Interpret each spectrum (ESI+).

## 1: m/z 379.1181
105.0335[71] <C7H5O+>; 106.0363[5]; 121.1008[3]; 163.0763[100] <C10H11O2+>; 164.0801[12]; 237.1262[2]; 355.2197[3]; 377.2354[3]; 377.3164[3]; 379.1207[4]
Annotation: Ion C20H20NaO6+, likely [M+Na]+ of C20H20O6; structure open. Class: Benzene and substituted derivatives. Confidence 0.80. Retention 6.6 min.
Ranked candidates for C20H20O6 [M+Na]+: CC(COC(=O)C(C)OC(=O)c1ccccc1)OC(=O)c1ccccc1 (in silico) 0.06; CC(COC(=O)c1ccccc1)OC(=O)C(C)OC(=O)c1ccccc1 (in silico) 0.04; something else 0.90

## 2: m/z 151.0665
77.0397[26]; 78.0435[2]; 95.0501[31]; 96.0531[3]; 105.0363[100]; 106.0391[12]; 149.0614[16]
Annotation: Unknown. Retention 6.0 min.

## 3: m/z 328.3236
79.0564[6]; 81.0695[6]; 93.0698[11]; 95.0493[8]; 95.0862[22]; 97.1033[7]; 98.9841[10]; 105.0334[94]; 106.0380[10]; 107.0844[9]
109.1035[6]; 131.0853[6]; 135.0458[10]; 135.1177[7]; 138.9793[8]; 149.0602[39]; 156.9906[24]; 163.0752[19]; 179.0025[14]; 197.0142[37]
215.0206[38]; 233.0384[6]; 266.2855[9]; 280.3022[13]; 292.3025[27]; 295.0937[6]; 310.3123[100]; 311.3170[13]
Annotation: Mass differences fit H2O to 310.3123, 2 H2O to 292.3025. Ranked ion formulas (unconfirmed): C20H42NO2+ (55% of fragment height). If right, neutral C20H41NO2, [M+H]+. If C20H42NO2+: assigned ions: 310.3123 C20H40NO+, 266.2855 C18H36N+, 135.1177 C10H15+, 107.0844 C8H11+, 95.0862 C7H11+, 95.0493 C6H7O+, 93.0698 C7H9+, 81.0695 C6H9+. Retention 6.5 min.

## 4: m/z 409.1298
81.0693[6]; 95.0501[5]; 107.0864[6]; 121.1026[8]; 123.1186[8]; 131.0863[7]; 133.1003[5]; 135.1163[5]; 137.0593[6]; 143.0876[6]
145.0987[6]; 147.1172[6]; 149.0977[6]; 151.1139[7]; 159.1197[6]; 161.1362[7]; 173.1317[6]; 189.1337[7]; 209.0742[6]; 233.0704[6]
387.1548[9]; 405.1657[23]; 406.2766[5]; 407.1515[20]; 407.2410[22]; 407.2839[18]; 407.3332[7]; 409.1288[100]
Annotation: Low-mass fragments fit 147.1172 C11H15+, 135.1163 C10H15+, 131.0863 C10H11+, 107.0864 C8H11+, 95.0501 C6H7O+. Retention 6.3 min.

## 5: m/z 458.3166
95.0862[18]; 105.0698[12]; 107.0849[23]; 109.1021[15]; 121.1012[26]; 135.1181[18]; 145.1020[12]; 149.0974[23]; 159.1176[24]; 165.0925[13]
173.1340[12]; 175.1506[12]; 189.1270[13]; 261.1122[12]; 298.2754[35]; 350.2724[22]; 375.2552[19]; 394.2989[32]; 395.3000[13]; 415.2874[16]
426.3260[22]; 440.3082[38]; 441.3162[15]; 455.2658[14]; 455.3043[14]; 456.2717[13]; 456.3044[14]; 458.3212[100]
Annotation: Mass differences fit CH2O2 + H2O to 394.2989. Low-mass fragments fit 159.1176 C12H15+, 145.1020 C11H13+, 121.1012 C9H13+, 109.1021 C8H13+, 105.0698 C8H9+, 95.0862 C7H11+. Retention 5.9 min.

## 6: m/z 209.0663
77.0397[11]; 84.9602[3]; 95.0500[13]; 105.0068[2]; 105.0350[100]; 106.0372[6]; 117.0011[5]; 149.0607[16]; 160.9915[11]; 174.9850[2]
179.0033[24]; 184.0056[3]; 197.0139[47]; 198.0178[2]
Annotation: Possibly a dimer of the ion at 105.0350. Retention 6.5 min.

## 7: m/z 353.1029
81.0704[4]; 95.0867[3]; 107.0855[2]; 121.1017[3]; 128.1448[2]; 233.0803[100] <C13H13O4+>; 234.0830[8]; 235.0883[2]; 247.0901[3]; 261.1056[3]
261.2236[3]; 337.2073[3]; 351.2199[7]; 351.3076[2]
Annotation: Ion C18H18NaO6+, likely [M+Na]+ of C18H18O6; structure open. Confidence 0.85. Retention 6.2 min.
Ranked candidates for C18H18O6 [M+Na]+: O=C(OCCOCCOC(=O)c1ccccc1O)c1ccccc1 (in silico) 0.22; something else 0.78

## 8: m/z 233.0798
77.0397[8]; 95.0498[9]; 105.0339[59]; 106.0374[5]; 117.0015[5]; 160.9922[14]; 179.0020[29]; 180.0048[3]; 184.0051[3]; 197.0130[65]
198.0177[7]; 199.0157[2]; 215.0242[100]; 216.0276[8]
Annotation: Low-mass fragments fit 95.0498 C6H7O+, 77.0397 C6H5+. Retention 6.6 min.

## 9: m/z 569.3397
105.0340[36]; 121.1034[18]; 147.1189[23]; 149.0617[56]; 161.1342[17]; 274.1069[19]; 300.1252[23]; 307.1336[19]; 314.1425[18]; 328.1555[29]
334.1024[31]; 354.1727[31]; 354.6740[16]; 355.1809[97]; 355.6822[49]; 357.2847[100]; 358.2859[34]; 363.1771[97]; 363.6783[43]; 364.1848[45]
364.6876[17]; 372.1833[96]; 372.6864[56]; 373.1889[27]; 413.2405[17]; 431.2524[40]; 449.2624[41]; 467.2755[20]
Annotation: Not annotated. Retention 6.0 min.

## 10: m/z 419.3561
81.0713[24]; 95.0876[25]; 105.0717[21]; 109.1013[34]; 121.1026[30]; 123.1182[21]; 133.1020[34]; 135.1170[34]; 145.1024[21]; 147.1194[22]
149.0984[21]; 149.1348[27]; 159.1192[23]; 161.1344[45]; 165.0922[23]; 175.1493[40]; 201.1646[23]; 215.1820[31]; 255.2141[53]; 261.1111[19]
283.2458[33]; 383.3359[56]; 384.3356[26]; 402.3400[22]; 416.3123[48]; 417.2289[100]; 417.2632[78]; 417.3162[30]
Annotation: Mass differences fit 2 H2O to 383.3359. Low-mass fragments fit 135.1170 C10H15+, 133.1020 C10H13+, 109.1013 C8H13+. Retention 5.9 min.

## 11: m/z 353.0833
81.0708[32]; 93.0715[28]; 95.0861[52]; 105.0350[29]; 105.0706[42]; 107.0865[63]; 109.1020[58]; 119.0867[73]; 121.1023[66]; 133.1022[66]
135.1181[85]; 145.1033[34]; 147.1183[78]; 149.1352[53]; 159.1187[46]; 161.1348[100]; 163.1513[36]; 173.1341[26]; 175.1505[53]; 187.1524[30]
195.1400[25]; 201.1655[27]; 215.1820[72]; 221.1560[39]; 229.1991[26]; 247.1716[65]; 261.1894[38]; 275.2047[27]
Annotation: Low-mass fragments fit 133.1022 C10H13+, 109.1020 C8H13+, 107.0865 C8H11+, 105.0706 C8H9+, 95.0861 C7H11+, 81.0708 C6H9+. Retention 6.0 min.

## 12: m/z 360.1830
95.0488[2]; 105.0339[100] <C7H5O+>; 106.0380[7]; 163.0762[98] <C10H11O2+>; 164.0792[8]; 179.0034[5]; 197.0130[8]; 215.0239[12]
Annotation: [M+NH4]+ of C20H22O5; best candidate, uncertain: Di(propylene glycol) dibenzoate, CC(COCC(C)OC(=O)c1ccccc1)OC(=O)c1ccccc1. Class: Benzene and substituted derivatives. Confidence 0.62. Retention 6.6 min.
Ranked candidates for C20H22O5 [M+NH4]+: Di(propylene glycol) dibenzoate, CC(COCC(C)OC(=O)c1ccccc1)OC(=O)c1ccccc1 0.62; 2-(2-benzoyloxypropoxy)propyl benzoate, CC(COC(=O)c1ccccc1)OCC(C)OC(=O)c1ccccc1 0.14; 2-(1-benzoyloxypropan-2-yloxy)propyl benzoate, CC(COC(=O)c1ccccc1)OC(C)COC(=O)c1ccccc1 0.06; 3-(3-benzoyloxypropoxy)propyl benzoate, O=C(OCCCOCCCOC(=O)c1ccccc1)c1ccccc1 0.04; something else 0.14

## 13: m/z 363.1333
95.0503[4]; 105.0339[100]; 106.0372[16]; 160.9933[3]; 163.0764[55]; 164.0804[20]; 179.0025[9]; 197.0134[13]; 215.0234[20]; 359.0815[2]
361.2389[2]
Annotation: Ranked ion formulas (unconfirmed): C13H23N4O6S+ (92% of fragment height). Retention 6.6 min.

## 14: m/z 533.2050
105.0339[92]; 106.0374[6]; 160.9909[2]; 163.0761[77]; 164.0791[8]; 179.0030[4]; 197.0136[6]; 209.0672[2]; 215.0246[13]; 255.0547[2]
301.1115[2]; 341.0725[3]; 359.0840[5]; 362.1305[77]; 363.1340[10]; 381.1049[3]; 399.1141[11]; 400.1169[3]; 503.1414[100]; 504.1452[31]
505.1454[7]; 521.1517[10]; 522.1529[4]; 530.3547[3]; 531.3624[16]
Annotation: Best ion formula, uncertain: C26H26FN8O4+. The call may need more than this one scan. Confidence 0.73. Retention 6.6 min.
Ranked candidates for C26H25FN8O4 [M+H]+: C#CCN(Cc1cc2c(=O)[nH]c(C)nc2cc1C)c1ccc(C(=O)NC(CCc2nn[nH]n2)C(=O)O)c(F)c1 0.50; something else 0.50

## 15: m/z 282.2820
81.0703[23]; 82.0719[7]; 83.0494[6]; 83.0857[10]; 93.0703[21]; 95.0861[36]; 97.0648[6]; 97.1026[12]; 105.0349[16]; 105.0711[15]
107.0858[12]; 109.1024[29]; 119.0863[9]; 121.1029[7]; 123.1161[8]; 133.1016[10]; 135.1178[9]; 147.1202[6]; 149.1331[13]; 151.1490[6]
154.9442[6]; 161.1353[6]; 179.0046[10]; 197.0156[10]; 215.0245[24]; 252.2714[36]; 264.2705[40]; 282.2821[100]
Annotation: Mass differences fit H2O to 264.2705, CH2O to 252.2714. Low-mass fragments fit 151.1490 C11H19+, 95.0861 C7H11+, 81.0703 C6H9+. Retention 6.2 min.

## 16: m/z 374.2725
58.9636[5]; 81.0706[7] <C6H9+>; 93.0696[6] <C7H9+>; 105.0343[6] <C7H5O+>; 107.0492[9] <C7H7O+>; 123.0446[100] <C7H7O2+>; 124.0483[12]; 132.0658[13] <C5H10NO3+>; 133.0643[8] <C9H9O+>; 149.0606[23] <C9H9O2+>
163.0773[19]; 263.0818[5]; 280.3026[16]; 282.3163[14]; 283.3194[7]; 301.1826[9]; 310.3132[18]; 311.1898[5]; 311.3139[5]; 312.2950[6]
328.3265[8]; 329.1982[5]; 338.3117[6]; 356.3181[20]; 371.2213[5]; 372.2211[6]; 372.2871[11]; 374.2720[41] <C23H36NO3+ precursor>
Annotation: Ion C23H36NO3+, likely [M+H]+ of C23H35NO3; structure open. Class: Phenols. This scan alone may not settle the call. Confidence 0.87. Retention 6.5 min.
Ranked candidates for C23H35NO3 [M+H]+: CC(C)CNC(=O)C=CC=CCCCCCCCCc1ccc(O)c(O)c1 (in silico) 0.16; something else 0.84

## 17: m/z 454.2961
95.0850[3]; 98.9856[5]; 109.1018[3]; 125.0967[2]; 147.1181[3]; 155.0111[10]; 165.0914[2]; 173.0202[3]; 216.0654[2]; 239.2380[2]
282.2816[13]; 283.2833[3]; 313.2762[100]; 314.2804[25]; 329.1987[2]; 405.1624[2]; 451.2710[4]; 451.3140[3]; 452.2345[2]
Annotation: Composition C21H45NO7P+; not identified further. Retention 6.4 min.

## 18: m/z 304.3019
81.0701[11] <C6H9+>; 91.0547[76] <C7H7+>; 93.0699[16] <C7H9+>; 95.0865[19] <C7H11+>; 105.0342[15]; 105.0698[24] <C8H9+>; 107.0854[14] <C8H11+>; 109.1009[8] <C8H13+>; 119.0849[17] <C9H11+>; 121.1021[24] <C9H13+>
133.1022[23] <C10H13+>; 135.1158[16] <C10H15+>; 147.1167[19] <C11H15+>; 159.1160[13] <C12H15+>; 161.1320[18] <C12H17+>; 162.1364[8]; 163.0758[11]; 173.1332[12]; 189.1634[10] <C14H21+>; 211.2077[10]
212.2393[100]; 213.2409[12]; 229.1965[17]; 254.2896[8]; 260.2033[9]; 284.2962[8]; 288.1961[12]; 304.3015[92] <C21H38N+ precursor>
Annotation: Composition C21H38N+; not identified further. Class: Benzene and substituted derivatives. This scan alone may not settle the call. Confidence 0.95. Retention 6.5 min.

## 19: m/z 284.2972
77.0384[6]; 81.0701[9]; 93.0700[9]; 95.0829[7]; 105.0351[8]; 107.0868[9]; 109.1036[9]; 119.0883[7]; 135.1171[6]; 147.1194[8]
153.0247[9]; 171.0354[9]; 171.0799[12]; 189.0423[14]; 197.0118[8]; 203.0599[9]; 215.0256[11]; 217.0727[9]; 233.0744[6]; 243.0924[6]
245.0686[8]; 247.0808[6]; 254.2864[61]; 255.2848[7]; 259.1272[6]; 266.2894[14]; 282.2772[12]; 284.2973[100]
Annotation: Mass differences fit CH2O to 254.2864. Low-mass fragments fit 81.0701 C6H9+, 77.0384 C6H5+. Retention 6.3 min.

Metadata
Sample origin: Homo sapiens
Instrument: impact
Method: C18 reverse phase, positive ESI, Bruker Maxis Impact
Clinical group: healthy
Extract: methanol-water (1:1)
Material: feces
Study: SEED Grants - - Fecal
